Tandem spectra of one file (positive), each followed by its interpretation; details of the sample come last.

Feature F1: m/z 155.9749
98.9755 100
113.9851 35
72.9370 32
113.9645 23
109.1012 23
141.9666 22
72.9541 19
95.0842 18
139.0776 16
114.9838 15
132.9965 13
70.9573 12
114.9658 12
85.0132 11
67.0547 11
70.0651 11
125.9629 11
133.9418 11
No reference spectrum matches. No confident formula. Mass differences fit C2H2O to 113.9645. RT 0.4 min.

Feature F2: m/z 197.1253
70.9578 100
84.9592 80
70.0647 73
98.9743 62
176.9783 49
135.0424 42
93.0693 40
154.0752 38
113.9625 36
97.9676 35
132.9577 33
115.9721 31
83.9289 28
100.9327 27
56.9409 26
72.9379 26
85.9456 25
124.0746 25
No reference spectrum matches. No confident formula. Small ions: 70.0647 C4H8N+. RT 0.4 min.

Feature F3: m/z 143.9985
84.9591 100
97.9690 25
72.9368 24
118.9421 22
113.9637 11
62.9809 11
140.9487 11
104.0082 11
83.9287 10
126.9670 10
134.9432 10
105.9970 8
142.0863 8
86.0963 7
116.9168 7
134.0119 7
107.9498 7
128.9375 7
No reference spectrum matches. No confident formula. RT 0.5 min.

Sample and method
Organism: Penicillium solitum
Instrument: impact
Preparation in this study: Fungi grown alone on cheese curd agar; UPLC C18 gradient 10-100% acetonitrile over 12 min, held at 100% for 2 min; MS2 on qTOF (Bruker impact).
Run details: medium: cheese curd agar; strain: 12; treatment: monoculture (no partner)
Dataset: Fungi IKproject pooledbiologicalreplicates MS2
